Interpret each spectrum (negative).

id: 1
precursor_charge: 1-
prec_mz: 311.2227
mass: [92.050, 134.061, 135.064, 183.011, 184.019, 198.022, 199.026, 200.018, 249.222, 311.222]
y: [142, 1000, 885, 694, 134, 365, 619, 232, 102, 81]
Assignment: The ion is C18H31O4-. A better scan would help confirm this. Some main peaks are unassigned, so the spectrum may be mixed. The spectrum may be mixed. Elutes at 98 s. CE 35.

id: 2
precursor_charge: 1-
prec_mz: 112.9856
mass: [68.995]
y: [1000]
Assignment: Likely Trifluoroacetic acid, O=C(O)C(F)(F)F (C2HF3O2, [M-H]-). Elutes at 97 s. CE 35.
Annotated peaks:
m/z 68.995 CF3- (CO2 lost)
Ranked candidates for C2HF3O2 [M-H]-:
0.76 Trifluoroacetic acid, O=C(O)C(F)(F)F
0.24 none of these

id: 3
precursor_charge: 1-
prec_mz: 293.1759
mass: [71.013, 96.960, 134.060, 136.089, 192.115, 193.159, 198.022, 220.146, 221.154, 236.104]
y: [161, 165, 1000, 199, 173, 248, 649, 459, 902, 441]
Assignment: Likely formula C17H26O4 ([M-H]-, ion C17H25O4-). Elutes at 97 s. CE 35.
Annotated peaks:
m/z 71.013 C3H3O2-
m/z 136.089 C9H12O-•
m/z 192.115 C12H16O2-•
m/z 193.159 C13H21O-
m/z 220.146 C14H20O2-•
m/z 221.154 C14H21O2- (C3H4O2 lost)
m/z 236.104 C13H16O4-•
Ranked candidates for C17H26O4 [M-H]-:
0.24 CC(C)(C)C1=CC(O)(CCC(=O)O)C=C(C(C)(C)C)C1=O
0.04 2-(3,5-ditert-butyl-4-hydroxyphenoxy)propanoic acid, CC(Oc1cc(C(C)(C)C)c(O)c(C(C)(C)C)c1)C(=O)O
0.72 none of these

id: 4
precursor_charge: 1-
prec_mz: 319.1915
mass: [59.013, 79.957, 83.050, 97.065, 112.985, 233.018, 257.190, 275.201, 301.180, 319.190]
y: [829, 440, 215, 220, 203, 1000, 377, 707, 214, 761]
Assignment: The ion is C19H27O4-. Elutes at 97 s. CE 35.
Annotated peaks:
m/z 59.013 C2H3O2-
m/z 83.050 C5H7O-
m/z 97.065 C6H9O-
m/z 257.190 C18H25O- (CH2O3 lost)
m/z 275.201 C18H27O2- (CO2 lost)
m/z 301.180 C19H25O3- (H2O lost)
m/z 319.190 C19H27O4- precursor

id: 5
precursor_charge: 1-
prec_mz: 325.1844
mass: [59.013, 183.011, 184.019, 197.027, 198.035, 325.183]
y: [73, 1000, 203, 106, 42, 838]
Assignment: Tentatively 4-dodecan-6-ylbenzenesulfonic acid, CCCCCCC(CCCCC)c1ccc(S(=O)(=O)O)cc1 or a related isomer (C18H30O3S, [M-H]-). Class: Benzene and substituted derivatives. Elutes at 97 s. CE 35.
Annotated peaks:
m/z 59.013 C2H3O2-
m/z 183.011 C8H7O3S-
m/z 184.019 C8H8O3S-•
m/z 197.027 C9H9O3S-
m/z 325.183 C18H29O3S- precursor
Ranked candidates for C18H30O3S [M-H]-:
0.30 4-dodecan-3-ylbenzenesulfonic acid, CCCCCCCCCC(CC)c1ccc(S(=O)(=O)O)cc1
0.09 4-dodecan-2-ylbenzenesulfonic acid, CCCCCCCCCCC(C)c1ccc(S(=O)(=O)O)cc1
0.03 4-dodecan-6-ylbenzenesulfonic acid, CCCCCCC(CCCCC)c1ccc(S(=O)(=O)O)cc1
0.03 4-(4,6,8-trimethylnonan-3-yl)benzenesulfonic acid, CCC(c1ccc(S(=O)(=O)O)cc1)C(C)CC(C)CC(C)C
0.55 none of these

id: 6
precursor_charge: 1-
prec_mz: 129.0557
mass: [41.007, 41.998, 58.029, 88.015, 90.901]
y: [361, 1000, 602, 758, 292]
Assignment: Tentative composition C6H9O3-. Some main peaks are unassigned, so the spectrum may be mixed. Elutes at 97 s. CE 35.

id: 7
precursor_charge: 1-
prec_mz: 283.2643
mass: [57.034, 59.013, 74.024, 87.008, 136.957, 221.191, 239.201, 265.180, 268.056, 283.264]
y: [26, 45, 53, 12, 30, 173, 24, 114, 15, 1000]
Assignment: Likely formula C18H36O2 ([M-H]-, ion C18H35O2-). Elutes at 98 s. CE 35.
Annotated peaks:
m/z 57.034 C3H5O-
m/z 59.013 C2H3O2-
m/z 221.191 C15H25O- (C3H10O lost)
m/z 239.201 C15H27O2- (C3H8 lost)
m/z 283.264 C18H35O2- precursor

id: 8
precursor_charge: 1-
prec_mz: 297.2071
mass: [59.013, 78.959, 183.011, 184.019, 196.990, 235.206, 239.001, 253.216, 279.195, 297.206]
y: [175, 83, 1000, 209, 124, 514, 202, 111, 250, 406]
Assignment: The ion is C17H29O4-. Elutes at 98 s. CE 35.

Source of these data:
Source: Homo sapiens
Instrument: Thermo Orbitrap Fusion Lumos Tribrid
Study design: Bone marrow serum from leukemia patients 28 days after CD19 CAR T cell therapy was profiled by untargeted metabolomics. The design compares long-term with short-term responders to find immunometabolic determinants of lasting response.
Run details: clinical group: leukemia, long-term responder to CD19 CAR T therapy; time: day 28 after CAR T infusion; material: bone marrow serum; treatment: CD19 CAR T cell therapy; method: HILIC negative
Study: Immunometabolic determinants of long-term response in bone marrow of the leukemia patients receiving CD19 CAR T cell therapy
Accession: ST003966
